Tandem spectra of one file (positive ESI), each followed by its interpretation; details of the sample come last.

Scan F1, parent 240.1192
x:95.0842 | int:14 | label:C7H11+
x:103.0532 | int:11 | label:C8H7+
x:105.0686 | int:48 | label:C8H9+
x:106.0656 | int:19 | label:C7H8N+
x:107.0844 | int:35 | label:C8H11+
x:108.0431 | int:10 | label:C6H6NO+
x:110.0592 | int:34 | label:C6H8NO+
x:118.0645 | int:11 | label:C8H8N+
x:120.0437 | int:100 | label:C7H6NO+
x:120.0799 | int:36 | label:C8H10N+
x:121.0999 | int:17 | label:C9H13+
x:122.0940 | int:11 | label:C8H12N+
x:123.0545 | int:15
x:123.0794 | int:27 | label:C8H11O+
x:127.0622 | int:17
x:131.0856 | int:25 | label:C10H11+
x:132.0805 | int:14 | label:C9H10N+
x:133.0636 | int:13 | label:C9H9O+
x:133.0875 | int:17
x:134.0584 | int:19 | label:C8H8NO+
x:134.0965 | int:12 | label:C9H12N+
x:138.0542 | int:73 | label:C7H8NO2+
x:146.0961 | int:12 | label:C10H12N+
x:148.0748 | int:21 | label:C9H10NO+
x:148.1114 | int:78 | label:C10H14N+
x:150.1272 | int:19 | label:C10H16N+
x:151.0753 | int:16 | label:C9H11O2+
x:152.0703 | int:34 | label:C8H10NO2+
x:166.0858 | int:33 | label:C9H12NO2+
x:166.1228 | int:14 | label:C10H16NO+
x:176.1073 | int:27 | label:C11H14NO+
x:180.1034 | int:12
x:184.0606 | int:21 | label:C8H10NO4+
x:194.1172 | int:98 | label:C11H16NO2+
x:195.1216 | int:16
x:240.1231 | int:48 | label:C12H18NO4+ precursor
Interpretation: Ion C12H18NO4+, likely [M+H]+ of C12H17NO4; structure open. This scan alone may not settle the call. RT = 4.3 min.
Candidates for C12H17NO4 [M+H]+, with the chance of each: CC1=C(C(=O)O)C(C(C)C)C(C(=O)O)=C(C)N1, p=0.13; CCCC1C(C(=O)O)=C(C)NC(C)=C1C(=O)O, p=0.08; other, p=0.79

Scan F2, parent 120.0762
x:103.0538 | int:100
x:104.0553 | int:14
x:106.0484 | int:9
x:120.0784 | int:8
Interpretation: Ion formula probably C3H10N3O2+. Much of the strong signal is not assigned to this ion. RT = 4.6 min

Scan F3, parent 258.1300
x:95.0481 | int:7 | label:C6H7O+
x:96.0435 | int:43 | label:C5H6NO+
x:108.0799 | int:13 | label:C7H10N+
x:110.0591 | int:16 | label:C6H8NO+
x:111.0431 | int:33 | label:C6H7O2+
x:112.0505 | int:8
x:112.0744 | int:6 | label:C6H10NO+
x:113.0586 | int:25 | label:C6H9O2+
x:124.0749 | int:5 | label:C7H10NO+
x:128.0700 | int:22 | label:C6H10NO2+
x:129.0540 | int:27 | label:C6H9O3+
x:130.0859 | int:7 | label:C6H12NO2+
x:134.0953 | int:6 | label:C9H12N+
x:136.0752 | int:19 | label:C8H10NO+
x:138.0544 | int:5 | label:C7H8NO2+
x:138.0909 | int:5 | label:C8H12NO+
x:140.1059 | int:4 | label:C8H14NO+
x:148.1116 | int:32 | label:C10H14N+
x:152.1065 | int:100 | label:C9H14NO+
x:153.1099 | int:9
x:154.0857 | int:8 | label:C8H12NO2+
x:164.0708 | int:5 | label:C9H10NO2+
x:165.0784 | int:6
x:166.1227 | int:18 | label:C10H16NO+
x:176.1068 | int:5 | label:C11H14NO+
x:191.1181 | int:5
x:194.1174 | int:67 | label:C11H16NO2+
x:195.1204 | int:8
x:210.0762 | int:24 | label:C10H12NO4+
x:212.1278 | int:21 | label:C11H18NO3+
Interpretation: Ion C12H20NO5+, likely [M+H]+ of C12H19NO5; structure open. RT = 4.8 min

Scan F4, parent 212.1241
x:96.0438 | int:68 | label:C5H6NO+
x:98.0585 | int:44 | label:C5H8NO+
x:99.0904 | int:15
x:103.0521 | int:21 | label:C8H7+
x:104.0556 | int:14
x:108.0802 | int:92 | label:C7H10N+
x:109.0869 | int:43
x:110.0947 | int:16 | label:C7H12N+
x:115.0524 | int:21 | label:C9H7+
x:117.0554 | int:15 | label:C5H9O3+
x:120.0793 | int:100 | label:C8H10N+
x:121.0831 | int:27
x:122.0587 | int:11 | label:C7H8NO+
x:128.0683 | int:26 | label:C6H10NO2+
x:132.0457 | int:14
x:135.0909 | int:37
x:136.0757 | int:62 | label:C8H10NO+
x:136.0994 | int:15
x:137.0242 | int:11
x:138.0906 | int:11 | label:C8H12NO+
x:138.1275 | int:12 | label:C9H16N+
x:140.1062 | int:14 | label:C8H14NO+
x:144.0455 | int:11
x:148.0370 | int:15
x:152.1067 | int:92 | label:C9H14NO+
x:153.1119 | int:16
x:154.0796 | int:13
x:156.0796 | int:11
x:163.0864 | int:27
x:164.0707 | int:62 | label:C9H10NO2+
x:164.1051 | int:18 | label:C10H14NO+
x:165.0786 | int:17
x:166.0863 | int:22 | label:C9H12NO2+
x:183.1486 | int:13
x:194.1194 | int:22
x:210.0735 | int:11
Interpretation: Ion formula probably C11H18NO3+. This scan alone may not settle the call. RT = 4.9 min

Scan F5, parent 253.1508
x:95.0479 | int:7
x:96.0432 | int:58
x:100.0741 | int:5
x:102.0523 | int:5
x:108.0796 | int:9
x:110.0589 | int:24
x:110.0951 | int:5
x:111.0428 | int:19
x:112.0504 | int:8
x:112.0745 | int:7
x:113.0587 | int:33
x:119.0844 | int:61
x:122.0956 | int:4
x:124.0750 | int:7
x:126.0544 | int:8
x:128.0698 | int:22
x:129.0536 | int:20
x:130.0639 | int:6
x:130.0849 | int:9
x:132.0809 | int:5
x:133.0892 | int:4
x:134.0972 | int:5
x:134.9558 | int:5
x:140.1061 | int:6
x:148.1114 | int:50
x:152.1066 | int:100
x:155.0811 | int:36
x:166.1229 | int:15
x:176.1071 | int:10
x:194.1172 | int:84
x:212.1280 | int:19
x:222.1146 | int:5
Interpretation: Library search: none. Tentative formulas, best first: C13H21N2O3+, score 0.17. RT = 5.3 min

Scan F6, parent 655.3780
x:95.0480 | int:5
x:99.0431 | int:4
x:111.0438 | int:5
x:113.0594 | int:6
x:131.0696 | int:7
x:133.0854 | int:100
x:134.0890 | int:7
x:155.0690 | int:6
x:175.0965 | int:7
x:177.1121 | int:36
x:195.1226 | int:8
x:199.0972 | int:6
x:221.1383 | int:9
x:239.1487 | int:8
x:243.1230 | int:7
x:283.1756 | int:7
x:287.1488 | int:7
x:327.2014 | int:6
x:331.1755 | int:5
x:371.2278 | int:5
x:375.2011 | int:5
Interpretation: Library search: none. Tentative formulas, best first: C38H55O9+, score 0.26. RT = 5.9 min

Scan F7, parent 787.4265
x:113.0586 | int:5 | label:C6H9O2+
x:131.0699 | int:9
x:133.0853 | int:100
x:134.0884 | int:5
x:175.0967 | int:6 | label:C8H15O4+
x:177.1123 | int:41
x:219.1233 | int:4 | label:C10H19O5+
x:221.1380 | int:10
x:239.1490 | int:4 | label:C10H23O6+
x:243.1229 | int:4 | label:C12H19O5+
x:283.1767 | int:6 | label:C12H27O7+
x:327.2009 | int:5 | label:C14H31O8+
x:371.2274 | int:5 | label:C16H35O9+
x:375.2023 | int:4 | label:C18H31O8+
x:415.2549 | int:4 | label:C18H39O10+
x:784.9490 | int:4
x:787.4297 | int:57 | label:C36H67O18+ precursor
Interpretation: Ion formula probably C36H67O18+. RT = 6.2 min

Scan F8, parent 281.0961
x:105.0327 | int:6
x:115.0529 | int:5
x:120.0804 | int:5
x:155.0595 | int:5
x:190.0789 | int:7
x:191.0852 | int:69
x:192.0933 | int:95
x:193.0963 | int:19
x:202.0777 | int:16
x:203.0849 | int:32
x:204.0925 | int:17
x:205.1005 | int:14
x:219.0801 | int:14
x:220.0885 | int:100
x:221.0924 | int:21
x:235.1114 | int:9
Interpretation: Likely calcium adduct ion: CaC14H22OCl+. RT = 6.5 min

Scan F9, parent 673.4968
x:102.0663 | int:29 | label:C3H8N3O+
x:117.0897 | int:8 | label:C6H13O2+
x:124.0800 | int:29
x:133.0854 | int:49
x:142.0865 | int:5 | label:C7H12NO2+
x:144.0768 | int:10 | label:C5H10N3O2+
x:146.0936 | int:14
x:155.0984 | int:8
x:166.0897 | int:8
x:168.1069 | int:5
x:177.1121 | int:20
x:185.1652 | int:12 | label:C10H21N2O+
x:188.1035 | int:5
x:196.1329 | int:19 | label:C11H18NO2+
x:210.1164 | int:5 | label:C5H16N5O4+
x:213.1595 | int:22 | label:C11H21N2O2+
x:221.1380 | int:5
x:326.2438 | int:100
x:327.2471 | int:19
x:439.3279 | int:37
x:440.3315 | int:10
x:552.4111 | int:10
Interpretation: Tentatively CNC(C(=O)NC(C(=O)N(C)C(C(=O)N(C)C(C(=O)N(C)C(C(=O)NCCc1ccccc1)C(C)C)C(C)C)C(C)C)C(C)C)C(C)C or a related isomer (C37H64N6O5, [M+H]+). RT = 7.9 min.
Candidates for C37H64N6O5 [M+H]+, with the chance of each: CNC(C(=O)NC(C(=O)N(C)C(C(=O)N(C)C(C(=O)N(C)C(C(=O)NCCc1ccccc1)C(C)C)C(C)C)C(C)C)C(C)C)C(C)C, p=0.32; other, p=0.68

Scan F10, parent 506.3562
x:102.0670 | int:18
x:124.0806 | int:14
x:129.1016 | int:19 | label:C6H13N2O+
x:130.0860 | int:48 | label:C6H12NO2+
x:131.0867 | int:5
x:133.0857 | int:34
x:144.0758 | int:6 | label:C5H10N3O2+
x:146.0932 | int:8
x:147.1122 | int:100 | label:C6H15N2O2+
x:148.1163 | int:6
x:155.0991 | int:5
x:177.1131 | int:8
x:260.1969 | int:8
x:314.2487 | int:4 | label:C21H32NO+
x:332.2590 | int:34 | label:C21H34NO2+
x:333.2624 | int:11
x:360.2538 | int:4
x:506.3581 | int:91 | label:C28H48N3O5+ precursor
Interpretation: Ion C28H48N3O5+, likely [M+H]+ of C28H47N3O5; structure open. RT = 8.0 min

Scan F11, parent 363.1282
x:100.1144 | int:5
x:103.0542 | int:5 | label:C8H7+
x:105.0702 | int:5 | label:C8H9+
x:116.9714 | int:6
x:118.9993 | int:6
x:120.9640 | int:7
x:131.0023 | int:5
x:137.0232 | int:11 | label:C7H5O3+
x:144.0800 | int:16 | label:C10H10N+
x:154.1191 | int:6
x:155.0712 | int:7 | label:C8H11O3+
x:157.0665 | int:6
x:161.1205 | int:5
x:162.0388 | int:6
x:166.0833 | int:6
x:173.0316 | int:5
x:176.9917 | int:6
x:183.1230 | int:5
x:185.0709 | int:5 | label:C11H9N2O+
x:185.9841 | int:7
x:192.0911 | int:6
x:195.0616 | int:17 | label:C8H12NaO4+
x:210.1489 | int:5
x:212.0342 | int:5
x:213.1575 | int:5
x:220.0856 | int:8
x:221.0884 | int:12
x:227.0683 | int:5
x:228.0757 | int:5 | label:C15H11NNa+
x:230.9638 | int:5
x:269.1617 | int:6
x:270.1275 | int:5
x:281.0981 | int:21
x:326.2498 | int:6
x:334.1423 | int:5
x:363.1324 | int:100 | label:C19H20N2NaO4+ precursor
Interpretation: Ion C19H20N2NaO4+, likely [M+Na]+ of C19H20N2O4; structure open. Another ion of the same compound would help confirm this. RT = 8.1 min

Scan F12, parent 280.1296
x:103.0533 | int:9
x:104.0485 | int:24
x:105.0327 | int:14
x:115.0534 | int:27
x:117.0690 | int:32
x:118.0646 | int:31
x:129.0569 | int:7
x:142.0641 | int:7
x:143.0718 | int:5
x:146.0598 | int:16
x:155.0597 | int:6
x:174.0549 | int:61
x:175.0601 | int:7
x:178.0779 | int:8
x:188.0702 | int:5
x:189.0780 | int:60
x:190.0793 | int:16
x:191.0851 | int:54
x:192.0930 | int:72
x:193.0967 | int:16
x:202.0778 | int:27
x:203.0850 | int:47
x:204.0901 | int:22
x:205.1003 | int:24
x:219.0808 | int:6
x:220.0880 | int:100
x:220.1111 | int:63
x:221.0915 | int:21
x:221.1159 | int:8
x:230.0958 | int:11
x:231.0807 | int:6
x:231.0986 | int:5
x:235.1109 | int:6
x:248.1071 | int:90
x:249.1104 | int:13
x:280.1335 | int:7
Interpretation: Likely calcium adduct ion: CaC12H25O3Na+. RT = 8.3 min

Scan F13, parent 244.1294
x:105.0684 | int:4 | label:C8H9+
x:115.0533 | int:9 | label:C9H7+
x:119.0846 | int:7 | label:C9H11+
x:120.0796 | int:7 | label:C8H10N+
x:128.0613 | int:23
x:129.0683 | int:20 | label:C10H9+
x:130.0753 | int:6
x:131.0841 | int:6
x:140.0500 | int:7 | label:C10H6N+
x:141.0694 | int:20 | label:C11H9+
x:142.0768 | int:19
x:143.0848 | int:70 | label:C11H11+
x:144.0883 | int:13
x:145.0992 | int:5 | label:C11H13+
x:155.0719 | int:22
x:156.0934 | int:77
x:157.0987 | int:36
x:158.1072 | int:8
x:165.0705 | int:6 | label:C13H9+
x:166.0770 | int:7
x:167.0761 | int:4
x:168.0805 | int:31 | label:C12H10N+
x:169.0860 | int:7
x:170.0965 | int:87 | label:C12H12N+
x:171.1167 | int:100 | label:C13H15+
x:172.1143 | int:20
x:181.1006 | int:9 | label:C14H13+
x:182.0969 | int:21 | label:C13H12N+
x:183.1045 | int:38
x:184.1088 | int:7
x:196.1102 | int:5 | label:C14H14N+
x:198.1276 | int:97 | label:C14H16N+
x:199.1300 | int:21
x:201.0908 | int:8 | label:C13H13O2+
Interpretation: Ion C15H18NO2+, likely [M+H]+ of C15H17NO2; structure open. RT = 8.4 min

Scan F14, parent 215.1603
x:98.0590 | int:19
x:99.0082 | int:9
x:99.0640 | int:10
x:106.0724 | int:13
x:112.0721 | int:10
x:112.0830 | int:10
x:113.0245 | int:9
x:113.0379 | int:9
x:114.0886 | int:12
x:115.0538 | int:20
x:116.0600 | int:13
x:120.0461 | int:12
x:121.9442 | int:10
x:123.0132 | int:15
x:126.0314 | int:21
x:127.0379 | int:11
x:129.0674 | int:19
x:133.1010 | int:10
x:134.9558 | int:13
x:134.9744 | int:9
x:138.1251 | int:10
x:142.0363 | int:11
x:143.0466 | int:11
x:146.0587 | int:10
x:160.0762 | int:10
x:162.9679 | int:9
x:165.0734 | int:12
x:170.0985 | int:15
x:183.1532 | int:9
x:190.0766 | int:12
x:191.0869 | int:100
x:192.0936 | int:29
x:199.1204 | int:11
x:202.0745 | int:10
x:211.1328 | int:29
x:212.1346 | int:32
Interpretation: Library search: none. No confident formula. Low-mass fragments fit 99.0640 C3H7N4+. RT = 8.5 min

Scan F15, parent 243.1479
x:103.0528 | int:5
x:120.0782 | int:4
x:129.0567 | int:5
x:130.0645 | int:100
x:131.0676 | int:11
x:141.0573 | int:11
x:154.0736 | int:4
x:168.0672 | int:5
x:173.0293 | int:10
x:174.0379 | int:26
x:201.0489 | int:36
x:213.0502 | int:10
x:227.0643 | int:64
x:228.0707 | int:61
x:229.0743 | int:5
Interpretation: Ion formula probably C15H19N2O+. Much of the strong signal is not assigned to this ion. RT = 8.6 min

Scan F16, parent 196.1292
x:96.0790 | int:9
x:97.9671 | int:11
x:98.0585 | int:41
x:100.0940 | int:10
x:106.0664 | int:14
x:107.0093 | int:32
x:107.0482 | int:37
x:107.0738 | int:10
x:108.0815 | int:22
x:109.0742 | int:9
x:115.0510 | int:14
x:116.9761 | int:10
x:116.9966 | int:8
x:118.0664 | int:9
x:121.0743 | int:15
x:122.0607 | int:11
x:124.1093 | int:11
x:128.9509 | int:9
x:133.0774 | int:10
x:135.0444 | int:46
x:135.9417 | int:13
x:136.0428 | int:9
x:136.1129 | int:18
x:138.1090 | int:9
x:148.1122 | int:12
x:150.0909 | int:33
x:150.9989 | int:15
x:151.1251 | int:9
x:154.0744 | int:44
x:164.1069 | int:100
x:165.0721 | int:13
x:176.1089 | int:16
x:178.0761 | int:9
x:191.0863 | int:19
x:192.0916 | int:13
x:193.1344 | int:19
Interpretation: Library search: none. No confident formula. RT = 9.3 min

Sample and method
Organism: Photorhabdus or Xenorhabdus
MS platform: impact
Study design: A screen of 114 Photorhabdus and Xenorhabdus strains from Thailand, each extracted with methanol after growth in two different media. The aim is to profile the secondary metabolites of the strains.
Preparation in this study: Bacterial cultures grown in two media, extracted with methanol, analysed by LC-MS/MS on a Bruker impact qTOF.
Extract: methanol
Method: Bruker impact qTOF LC-MS/MS
Material: bacterial culture extract
Study: PhotoXeno Thai screen
